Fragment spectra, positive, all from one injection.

Spectrum(Spectrum="S1", PrecMz=435.1711, data=[(435.168, 100, "C19H33O7P2+ precursor"), (417.149, 7), (379.105, 12, "C15H25O7P2+"), (319.202, 5, "C16H32O4P+"), (229.003, 37, "C5H11O6P2+"), (183.041, 19), (165.039, 3), (165.026, 11), (159.022, 5), (147.020, 5, "C5H8O3P+"), (135.017, 7), (129.014, 3), (117.009, 5), (83.052, 2)])
Interpretation: Ion C19H33O7P2+, likely [M+H]+ of C19H32O7P2; structure open. Retention time: 114 s.
Chance of each structure for C19H32O7P2 [M+H]+: CC(C)(C)c1ccc(OP2OCC(CO)(COP(O)O)CO2)c(C(C)(C)C)c1 (in silico) 0.18; other 0.82

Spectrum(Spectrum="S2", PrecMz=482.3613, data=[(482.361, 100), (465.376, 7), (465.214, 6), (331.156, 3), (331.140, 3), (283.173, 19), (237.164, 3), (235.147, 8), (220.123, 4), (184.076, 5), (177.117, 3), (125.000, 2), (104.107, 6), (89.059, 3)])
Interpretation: Ion C24H53NO6P+, likely [M+H]+ of C24H52NO6P; structure open. Retention time: 114 s.

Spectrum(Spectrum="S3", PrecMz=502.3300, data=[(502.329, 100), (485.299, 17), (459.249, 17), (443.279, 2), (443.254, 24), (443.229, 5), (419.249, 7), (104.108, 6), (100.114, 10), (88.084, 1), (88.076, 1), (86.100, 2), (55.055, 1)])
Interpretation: Best ion formula, uncertain: C24H50NNaO6P+. A better scan would help confirm this. Retention time: 114 s.

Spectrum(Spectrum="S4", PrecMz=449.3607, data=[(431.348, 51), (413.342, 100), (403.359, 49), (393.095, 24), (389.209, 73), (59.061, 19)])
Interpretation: Best ion formula, uncertain: C28H49O4+. This ion alone may not settle the call. Retention time: 116 s.

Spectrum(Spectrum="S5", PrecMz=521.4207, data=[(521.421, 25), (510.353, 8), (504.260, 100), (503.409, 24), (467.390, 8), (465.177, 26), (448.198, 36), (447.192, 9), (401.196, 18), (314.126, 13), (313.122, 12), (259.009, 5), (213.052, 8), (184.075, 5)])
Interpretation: Best ion formula, uncertain: C32H57O5+. Much of the strong signal is not assigned to this ion. Retention time: 116 s.

Spectrum(Spectrum="S6", PrecMz=489.2171, data=[(489.216, 72, "C23H39O7P2+ precursor"), (433.155, 60, "C19H31O7P2+"), (377.092, 100, "C15H23O7P2+"), (321.029, 42, "C11H15O7P2+"), (241.062, 4), (175.016, 4), (147.021, 16, "C5H8O3P+")])
Interpretation: Best ion formula, uncertain: C23H39O7P2+. This ion alone may not settle the call. Retention time: 121 s.

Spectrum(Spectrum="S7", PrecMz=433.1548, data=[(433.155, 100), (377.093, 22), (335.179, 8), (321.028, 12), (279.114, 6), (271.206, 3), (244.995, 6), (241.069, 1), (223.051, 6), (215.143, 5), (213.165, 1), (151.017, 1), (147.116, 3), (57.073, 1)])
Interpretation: Losses from the precursor: C4H8 to 377.093, H3PO4 to 335.179. No confident formula. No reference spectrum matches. Retention time: 123 s.

Spectrum(Spectrum="S8", PrecMz=506.2444, data=[(506.243, 21, "C23H42NO7P2+ precursor"), (489.218, 87, "C23H39O7P2+"), (433.155, 66, "C19H31O7P2+"), (377.093, 100, "C15H23O7P2+"), (335.177, 3), (321.029, 39, "C11H15O7P2+"), (241.061, 3), (147.020, 10, "C5H8O3P+")])
Interpretation: Ion C23H42NO7P2+, likely [M+NH4]+ of C23H38O7P2; structure open. Retention time: 124 s.
Chance of each structure for C23H38O7P2 [M+NH4]+: CC(C)(C)c1cc(C(C)(C)C)c(OP2OCC3(CO2)COP(=O)(O)OC3)c(C(C)(C)C)c1 (in silico) 0.18; other 0.82

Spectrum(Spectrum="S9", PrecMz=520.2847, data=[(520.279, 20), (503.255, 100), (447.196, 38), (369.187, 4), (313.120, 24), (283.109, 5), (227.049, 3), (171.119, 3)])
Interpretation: No confident formula. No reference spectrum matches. Retention time: 124 s.

Spectrum(Spectrum="S10", PrecMz=531.2755, data=[(531.275, 100, "C33H39O6+ precursor"), (411.180, 7, "C24H27O6+"), (397.199, 8), (307.119, 4, "C16H19O6+"), (263.128, 5, "C15H19O4+"), (243.102, 2), (235.147, 3), (133.065, 12, "C9H9O+"), (119.086, 63, "C9H11+")])
Interpretation: Best ion formula, uncertain: C33H39O6+. This ion alone may not settle the call. Retention time: 124 s.

Spectrum(Spectrum="S11", PrecMz=548.3024, data=[(548.299, 24, "C33H42NO6+ precursor"), (531.273, 100, "C33H39O6+"), (411.181, 9, "C24H27O6+"), (397.201, 14, "C24H29O5+"), (307.118, 6, "C16H19O6+"), (263.128, 15, "C15H19O4+"), (133.065, 10, "C9H9O+"), (119.086, 46, "C9H11+")])
Interpretation: Ion C33H42NO6+, likely [M+NH4]+ of C33H38O6; structure open. Retention time: 124 s.

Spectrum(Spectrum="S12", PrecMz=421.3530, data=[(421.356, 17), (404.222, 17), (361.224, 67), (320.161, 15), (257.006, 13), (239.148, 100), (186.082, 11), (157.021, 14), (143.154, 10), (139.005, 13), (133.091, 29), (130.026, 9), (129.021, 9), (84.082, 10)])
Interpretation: Small ions: 143.154 C8H19N2+, 84.082 C5H10N+. No confident formula. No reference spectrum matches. Retention time: 126 s.

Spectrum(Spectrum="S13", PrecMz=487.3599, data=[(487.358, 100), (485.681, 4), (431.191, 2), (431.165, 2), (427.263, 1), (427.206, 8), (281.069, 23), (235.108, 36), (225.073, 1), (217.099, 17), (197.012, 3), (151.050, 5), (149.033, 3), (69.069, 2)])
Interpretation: Ion formula C25H52NaO7+; adduct and structure open. This ion alone may not settle the call. Retention time: 127 s.

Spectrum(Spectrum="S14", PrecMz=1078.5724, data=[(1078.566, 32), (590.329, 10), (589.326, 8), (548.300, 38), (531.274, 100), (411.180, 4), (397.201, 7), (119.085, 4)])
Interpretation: Best ion formula, uncertain: C66H80NO12+. This ion alone may not settle the call. Much of the strong signal is not assigned to this ion. Retention time: 128 s.

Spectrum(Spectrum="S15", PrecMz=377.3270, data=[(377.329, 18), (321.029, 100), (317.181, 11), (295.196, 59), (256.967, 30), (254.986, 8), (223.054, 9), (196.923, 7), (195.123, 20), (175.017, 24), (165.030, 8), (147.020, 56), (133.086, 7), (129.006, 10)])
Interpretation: Best ion formula, uncertain: C21H45O5+. Retention time: 129 s.

Spectrum(Spectrum="S16", PrecMz=432.4061, data=[(432.406, 100, "C25H54NO4+ precursor"), (415.260, 10), (415.213, 57), (391.173, 6), (312.178, 3), (310.171, 2), (295.195, 4), (281.134, 6), (135.081, 16, "C9H11O+"), (133.068, 5), (119.086, 36, "C9H11+"), (100.113, 47, "C6H14N+"), (89.057, 2), (83.086, 5, "C6H11+")])
Interpretation: Best ion formula, uncertain: C25H54NO4+. Retention time: 132 s.

Spectrum(Spectrum="S17", PrecMz=672.5263, data=[(672.526, 100, "C34H74NO11+ precursor"), (655.525, 1), (613.346, 7), (612.460, 2), (552.436, 8, "C33H60O6+•"), (551.424, 1), (489.357, 5), (459.280, 20, "C20H43O11+"), (296.198, 4, "C17H28O4+•"), (295.196, 4), (221.139, 1, "C10H21O5+"), (177.112, 3, "C8H17O4+"), (133.086, 5, "C6H13O3+"), (89.061, 2)])
Interpretation: Ion C34H74NO11+, likely [M+NH4]+ of C34H70O11; structure open. Likely class: Organooxygen compounds. Retention time: 133 s.
Chance of each structure for C34H70O11 [M+NH4]+: CCCCCCCCCCCCCCOCCOCCOCCOCCOCCOCCOCCOCCOCCOCCO 0.35; CCCCCCCCCCCCC(C)OCCOCCOCCOCCOCCOCCOCCOCCOCCOCCO (in silico) 0.05; other 0.60

Spectrum(Spectrum="S18", PrecMz=350.3260, data=[(350.327, 39, "C19H44NO4+ precursor"), (333.300, 37, "C19H41O4+"), (151.097, 100, "C6H15O4+"), (133.086, 10), (89.060, 29)])
Interpretation: [M+NH4]+ of C19H40O4; a weak lead is 2-[2-(2-tridecoxyethoxy)ethoxy]ethanol, CCCCCCCCCCCCCOCCOCCOCCO or something close to it. Retention time: 134 s.
Chance of each structure for C19H40O4 [M+NH4]+: 2-[2-(2-tridecoxyethoxy)ethoxy]ethanol, CCCCCCCCCCCCCOCCOCCOCCO 0.51; other 0.49

Spectrum(Spectrum="S19", PrecMz=612.5185, data=[(612.516, 34, "C36H70NO6+ precursor"), (595.494, 57, "C36H67O6+"), (577.482, 100, "C36H65O5+"), (559.471, 53, "C36H63O4+"), (525.375, 14), (449.263, 6), (435.347, 17), (405.371, 9, "C27H49O2+"), (391.356, 15, "C26H47O2+"), (379.189, 13), (375.359, 6), (319.169, 6), (279.231, 11, "C18H31O2+"), (100.112, 11)])
Interpretation: Ion C36H70NO6+, likely [M+NH4]+ of C36H66O6; structure open. Retention time: 138 s.

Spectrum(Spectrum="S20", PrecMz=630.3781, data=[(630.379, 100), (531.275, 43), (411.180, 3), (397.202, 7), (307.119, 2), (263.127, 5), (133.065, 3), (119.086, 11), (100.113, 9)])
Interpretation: Small ions: 119.086 C9H11+, 100.113 C6H14N+. Formula candidates: C32H57NO9P+ 0.22; C39H52NO6+ 0.14. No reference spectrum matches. Retention time: 138 s.

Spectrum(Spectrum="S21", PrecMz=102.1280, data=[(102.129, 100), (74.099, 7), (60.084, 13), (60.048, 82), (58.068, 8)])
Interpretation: Best ion formula, uncertain: C6H16N+. Retention time: 139 s.

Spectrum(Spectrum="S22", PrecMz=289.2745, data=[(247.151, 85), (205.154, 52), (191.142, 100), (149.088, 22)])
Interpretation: Best ion formula, uncertain: C17H37O3+. A better scan would help confirm this. Retention time: 139 s.

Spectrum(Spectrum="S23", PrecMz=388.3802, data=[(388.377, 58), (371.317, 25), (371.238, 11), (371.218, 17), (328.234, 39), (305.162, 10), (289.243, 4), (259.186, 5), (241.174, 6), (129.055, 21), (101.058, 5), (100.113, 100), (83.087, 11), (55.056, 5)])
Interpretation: Small ions: 129.055 C6H9O3+, 100.113 C6H14N+. No confident formula. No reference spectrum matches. Retention time: 139 s.

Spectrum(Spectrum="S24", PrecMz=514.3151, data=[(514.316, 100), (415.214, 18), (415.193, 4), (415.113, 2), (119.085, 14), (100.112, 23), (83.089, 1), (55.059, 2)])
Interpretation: Small ions: 100.112 C6H14N+. Formula candidates: C30H44NO6+ 0.19. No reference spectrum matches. Retention time: 139 s.

Spectrum(Spectrum="S25", PrecMz=592.4976, data=[(575.467, 54, "C36H63O5+"), (575.405, 4), (557.455, 100, "C36H61O4+"), (539.451, 19), (533.281, 15), (521.436, 14, "C36H57O2+"), (403.347, 10, "C26H45NO2+•"), (340.252, 11), (339.253, 5, "C20H35O4+"), (338.234, 11, "C19H32NO4+"), (279.229, 5), (251.199, 11), (100.114, 16), (59.062, 16)])
Interpretation: Best ion formula, uncertain: C36H66NO5+. A better scan would help confirm this. Retention time: 140 s.
Chance of each structure for C36H65NO5 [M+H]+: CC(C(O)C(O)C(O)C(O)C(O)CN)C1CCC2(C)C1CCC1(C)C2CCC2C3(C)CCC(C)C(C)(C)C3CCC21C 0.15; other 0.85

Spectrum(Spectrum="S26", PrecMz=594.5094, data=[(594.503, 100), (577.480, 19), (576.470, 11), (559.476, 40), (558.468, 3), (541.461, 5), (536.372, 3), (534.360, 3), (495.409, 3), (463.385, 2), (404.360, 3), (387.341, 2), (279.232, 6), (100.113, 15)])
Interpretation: Formula candidates: C36H68NO5+ 0.88. Under C36H68NO5+: peaks explained: 577.480 C36H65O5+, 559.476 C36H63O4+, 541.461 C36H61O3+, 279.232 C18H31O2+. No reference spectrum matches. Retention time: 140 s.

Spectrum(Spectrum="S27", PrecMz=540.4462, data=[(540.448, 100, "C28H62NO8+ precursor"), (523.421, 9, "C28H59O8+"), (327.202, 44, "C14H31O8+"), (283.177, 2, "C12H27O7+"), (221.137, 1), (177.113, 5), (133.086, 12), (89.061, 6)])
Interpretation: Ion C28H62NO8+, likely [M+NH4]+ of C28H58O8; structure open. Retention time: 142 s.
Chance of each structure for C28H58O8 [M+NH4]+: CCCCCCCCCCCCCCOCCOCCOCCOCCOCCOCCOCCO 0.26; CCCCCCCCCCCCC(C)OCCOCCOCCOCCOCCOCCOCCO (in silico) 0.06; other 0.68

Spectrum(Spectrum="S28", PrecMz=595.4959, data=[(595.495, 67, "C36H67O6+ precursor"), (578.488, 9), (577.483, 100, "C36H65O5+"), (560.479, 21, "C36H64O4+•"), (559.470, 53, "C36H63O4+"), (542.472, 7), (535.367, 8), (523.450, 8, "C36H59O2+"), (435.349, 21, "C27H47O4+"), (405.374, 9, "C27H49O2+"), (391.358, 22, "C26H47O2+"), (316.204, 8), (279.235, 8), (100.112, 8)])
Interpretation: Ion C36H67O6+, likely [M+H]+ of C36H66O6; structure open. Retention time: 143 s.

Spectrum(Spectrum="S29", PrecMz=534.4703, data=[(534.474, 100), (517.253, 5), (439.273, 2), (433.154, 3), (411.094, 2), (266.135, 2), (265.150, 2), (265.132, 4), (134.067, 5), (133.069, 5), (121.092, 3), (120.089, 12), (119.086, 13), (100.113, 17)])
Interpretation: Small ions: 119.086 C9H11+, 100.113 C6H14N+. No confident formula. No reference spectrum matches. Retention time: 152 s.

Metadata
Species: Homo sapiens
Run details: treatment: rest; material: plasma; method: reversed-phase LC-MS, positive mode, QTOF; clinical group: scleroderma, high risk, normal pulmonary pressures
Project: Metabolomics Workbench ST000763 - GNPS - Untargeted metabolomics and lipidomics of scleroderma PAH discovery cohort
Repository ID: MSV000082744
